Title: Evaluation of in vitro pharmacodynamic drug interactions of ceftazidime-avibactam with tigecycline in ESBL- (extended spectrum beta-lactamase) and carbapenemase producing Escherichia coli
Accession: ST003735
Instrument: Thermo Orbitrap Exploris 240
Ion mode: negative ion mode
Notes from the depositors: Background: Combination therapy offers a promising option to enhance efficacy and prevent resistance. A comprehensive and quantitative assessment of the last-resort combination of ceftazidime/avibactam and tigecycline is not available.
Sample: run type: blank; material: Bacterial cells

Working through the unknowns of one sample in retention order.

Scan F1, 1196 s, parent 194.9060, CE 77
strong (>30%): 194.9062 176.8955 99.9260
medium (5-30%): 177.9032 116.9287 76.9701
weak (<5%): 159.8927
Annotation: Likely inorganic or metal-containing ion. Confidence 0.80.

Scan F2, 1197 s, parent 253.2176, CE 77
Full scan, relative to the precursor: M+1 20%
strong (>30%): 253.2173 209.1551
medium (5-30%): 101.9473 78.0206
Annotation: Ion C16H29O2-, likely [M-H]- of C16H30O2; structure open. This scan alone may not settle the call. Confidence 0.73.
Assigned peaks: 253.2173 precursor; 209.1551 C13H21O2- loss of C3H8

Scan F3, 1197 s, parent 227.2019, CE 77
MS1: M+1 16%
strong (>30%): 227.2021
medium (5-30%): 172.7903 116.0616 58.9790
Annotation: Tentative composition C14H27O2-. This scan alone may not settle the call.

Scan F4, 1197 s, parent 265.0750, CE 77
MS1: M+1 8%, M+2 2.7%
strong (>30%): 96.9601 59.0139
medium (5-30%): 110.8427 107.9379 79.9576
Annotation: Ion C10H17O6S-, likely [M-H]- of C10H18O6S; structure open. This scan alone may not settle the call. Confidence 0.70.
Assigned peaks: 96.9601 HO4S-; 59.0139 C2H3O2-

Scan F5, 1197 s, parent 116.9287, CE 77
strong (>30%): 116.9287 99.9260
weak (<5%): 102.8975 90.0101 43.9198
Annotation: Likely inorganic or metal-containing ion. Confidence 0.65.

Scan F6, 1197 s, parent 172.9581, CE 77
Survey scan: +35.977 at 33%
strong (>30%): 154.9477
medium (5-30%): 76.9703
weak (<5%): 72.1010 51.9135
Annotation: Likely inorganic or metal-containing ion. This scan alone may not settle the call. Confidence 0.77.

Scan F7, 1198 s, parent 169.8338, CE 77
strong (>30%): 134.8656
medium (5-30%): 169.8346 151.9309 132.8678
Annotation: Likely inorganic or metal-containing ion. This scan alone may not settle the call. Confidence 0.78.

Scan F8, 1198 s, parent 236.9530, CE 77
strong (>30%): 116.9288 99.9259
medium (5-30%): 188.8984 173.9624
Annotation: Likely inorganic or metal-containing ion. This scan alone may not settle the call. Confidence 0.78.

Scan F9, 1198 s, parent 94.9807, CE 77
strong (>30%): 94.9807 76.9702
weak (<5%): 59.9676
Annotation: The ion is CH3O3S-. This scan alone may not settle the call. Confidence 0.98.
Assigned peaks: 94.9807 precursor; 76.9702 CHO2S- loss of H2O
Chance of each structure for CH4O3S [M-H]-: Methanesulfonic acid, CS(=O)(=O)O (22%); C=S(=O)(O)O (5%); other (73%)

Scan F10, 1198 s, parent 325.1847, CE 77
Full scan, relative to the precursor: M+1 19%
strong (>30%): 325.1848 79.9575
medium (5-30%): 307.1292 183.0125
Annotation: Ion C18H29O3S-, likely [M-H]- of C18H30O3S; structure open. Likely class: Benzene and substituted derivatives. This scan alone may not settle the call. Confidence 0.92.
Assigned peaks: 325.1848 precursor; 183.0125 C8H7O3S-
Chance of each structure for C18H30O3S [M-H]-: 4-dodecan-3-ylbenzenesulfonic acid, CCCCCCCCCC(CC)c1ccc(S(=O)(=O)O)cc1 (12%); 2-dodecan-3-ylbenzenesulfonic acid, CCCCCCCCCC(CC)c1ccccc1S(=O)(=O)O (5%); 4-dodecan-2-ylbenzenesulfonic acid, CCCCCCCCCCC(C)c1ccc(S(=O)(=O)O)cc1 (4%); other (79%)

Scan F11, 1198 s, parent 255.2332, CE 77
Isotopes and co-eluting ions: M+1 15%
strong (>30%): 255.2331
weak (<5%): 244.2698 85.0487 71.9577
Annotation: The ion is C16H31O2-. This scan alone may not settle the call.

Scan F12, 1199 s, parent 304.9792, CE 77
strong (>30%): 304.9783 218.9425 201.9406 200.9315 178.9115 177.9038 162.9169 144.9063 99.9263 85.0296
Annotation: Likely inorganic or metal-containing ion. Confidence 0.80.

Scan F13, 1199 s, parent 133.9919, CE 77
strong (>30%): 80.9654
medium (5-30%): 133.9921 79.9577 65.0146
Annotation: [M-H]- of C3H5NO3S; a weak lead is 2-cyanoethanesulfonic acid, N#CCCS(=O)(=O)O or something close to it. Likely class: Organic sulfonic acids and derivatives. Confidence 0.51. The spectrum may be mixed.
Assigned peaks: 133.9921 precursor; 80.9654 HO3S- loss of C3H3N
Chance of each structure for C3H5NO3S [M-H]-: 2-cyanoethanesulfonic acid, N#CCCS(=O)(=O)O (46%); other (54%)

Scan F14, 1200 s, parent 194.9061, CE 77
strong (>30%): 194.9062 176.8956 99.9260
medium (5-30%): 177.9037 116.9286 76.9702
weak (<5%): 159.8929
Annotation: Likely inorganic or metal-containing ion. Confidence 0.80.

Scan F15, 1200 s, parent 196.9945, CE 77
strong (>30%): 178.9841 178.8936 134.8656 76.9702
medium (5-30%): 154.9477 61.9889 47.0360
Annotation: Likely inorganic or metal-containing ion. Confidence 0.80. The spectrum may be mixed.

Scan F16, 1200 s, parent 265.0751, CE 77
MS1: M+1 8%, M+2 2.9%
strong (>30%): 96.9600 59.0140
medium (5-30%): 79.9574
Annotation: Ion C10H17O6S-, likely [M-H]- of C10H18O6S; structure open. This scan alone may not settle the call. Confidence 0.70.
Assigned peaks: 96.9600 HO4S-; 59.0140 C2H3O2-
